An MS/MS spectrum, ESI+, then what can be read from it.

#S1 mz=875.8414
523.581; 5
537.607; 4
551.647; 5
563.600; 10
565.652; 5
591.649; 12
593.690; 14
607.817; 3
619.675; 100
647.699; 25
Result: Tentative composition C57H111O5+. Retention time: 4419 s.
Fragment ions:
  m/z 523.581 C36H75O+
  m/z 619.675 C43H87O+

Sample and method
Species: Homo sapiens
Instrument: LTQ Orbitrap Velos
Method: lipidomics, positive mode
Time: 3 hours
Treatment: MERS-CoV expressing RFP infection
Material: Calu-3 2B4 cells
Project: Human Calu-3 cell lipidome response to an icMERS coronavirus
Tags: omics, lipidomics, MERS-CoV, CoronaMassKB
